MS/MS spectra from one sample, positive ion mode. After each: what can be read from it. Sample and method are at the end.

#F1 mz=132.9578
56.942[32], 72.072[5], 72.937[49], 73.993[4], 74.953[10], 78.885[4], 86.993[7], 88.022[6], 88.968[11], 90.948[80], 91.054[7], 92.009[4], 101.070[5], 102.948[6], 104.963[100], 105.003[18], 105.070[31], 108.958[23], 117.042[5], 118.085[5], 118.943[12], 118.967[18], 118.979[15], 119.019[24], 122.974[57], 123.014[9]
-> Reads as inorganic or metal-containing ion. (p = 0.80). RT = 1517 s

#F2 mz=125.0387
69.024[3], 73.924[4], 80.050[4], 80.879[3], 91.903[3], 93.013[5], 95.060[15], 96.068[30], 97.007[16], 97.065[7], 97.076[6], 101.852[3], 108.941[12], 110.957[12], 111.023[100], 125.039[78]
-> Mass differences fit C2H4 to 97.007. RT = 1518 s

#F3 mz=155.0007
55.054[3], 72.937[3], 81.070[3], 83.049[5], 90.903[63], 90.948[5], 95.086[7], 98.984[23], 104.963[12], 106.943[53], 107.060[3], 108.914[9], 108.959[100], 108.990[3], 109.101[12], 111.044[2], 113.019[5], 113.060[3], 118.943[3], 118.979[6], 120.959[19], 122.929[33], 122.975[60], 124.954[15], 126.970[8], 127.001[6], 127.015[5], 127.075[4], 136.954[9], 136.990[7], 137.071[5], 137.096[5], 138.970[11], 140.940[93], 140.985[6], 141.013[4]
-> Mass differences fit CH4O to 122.975, C2H6O to 108.959. RT = 1519 s

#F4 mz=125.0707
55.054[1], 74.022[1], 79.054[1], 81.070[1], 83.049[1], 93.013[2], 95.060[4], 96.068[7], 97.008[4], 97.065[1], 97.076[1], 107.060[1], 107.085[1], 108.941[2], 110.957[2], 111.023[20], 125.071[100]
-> Best ion formula, uncertain: C6H9N2O+. RT = 1520 s

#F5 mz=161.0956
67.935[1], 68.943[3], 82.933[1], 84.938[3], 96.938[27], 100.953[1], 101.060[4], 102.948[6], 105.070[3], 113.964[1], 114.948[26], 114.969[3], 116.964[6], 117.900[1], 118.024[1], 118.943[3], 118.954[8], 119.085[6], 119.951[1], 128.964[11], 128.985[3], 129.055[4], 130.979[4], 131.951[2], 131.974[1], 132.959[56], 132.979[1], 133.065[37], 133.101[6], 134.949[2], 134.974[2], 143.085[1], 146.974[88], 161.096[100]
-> The ion is C11H13O+. Much of the strong signal is not assigned to this ion. RT = 1520 s

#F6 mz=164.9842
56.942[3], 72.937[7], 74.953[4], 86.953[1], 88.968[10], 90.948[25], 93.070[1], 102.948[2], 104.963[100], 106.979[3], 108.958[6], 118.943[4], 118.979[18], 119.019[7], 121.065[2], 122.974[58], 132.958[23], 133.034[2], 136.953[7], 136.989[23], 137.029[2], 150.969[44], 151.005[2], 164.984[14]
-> Reads as inorganic or metal-containing ion. (p = 0.80). RT = 1521 s

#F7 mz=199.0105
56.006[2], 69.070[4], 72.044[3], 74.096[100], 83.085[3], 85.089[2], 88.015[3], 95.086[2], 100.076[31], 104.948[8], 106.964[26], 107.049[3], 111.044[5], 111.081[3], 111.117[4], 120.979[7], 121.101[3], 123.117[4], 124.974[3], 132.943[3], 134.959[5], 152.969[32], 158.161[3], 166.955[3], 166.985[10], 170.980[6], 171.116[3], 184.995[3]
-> Reads as inorganic or metal-containing ion. (p = 0.80). RT = 1521 s

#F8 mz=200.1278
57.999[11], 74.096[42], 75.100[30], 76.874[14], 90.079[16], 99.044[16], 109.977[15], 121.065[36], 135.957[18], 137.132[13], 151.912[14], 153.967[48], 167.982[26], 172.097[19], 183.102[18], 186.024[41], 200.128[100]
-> The ion is C10H18NO3+. A better scan would help confirm this. RT = 1522 s

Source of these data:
Acquired on: Q Exactive HF
Study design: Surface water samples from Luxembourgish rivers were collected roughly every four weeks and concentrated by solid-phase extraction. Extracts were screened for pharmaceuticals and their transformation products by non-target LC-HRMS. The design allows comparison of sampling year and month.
Material: river surface water
Method: LC-HRMS Q Exactive HF, positive mode
Setting: river, Luxembourg monitoring
Extract: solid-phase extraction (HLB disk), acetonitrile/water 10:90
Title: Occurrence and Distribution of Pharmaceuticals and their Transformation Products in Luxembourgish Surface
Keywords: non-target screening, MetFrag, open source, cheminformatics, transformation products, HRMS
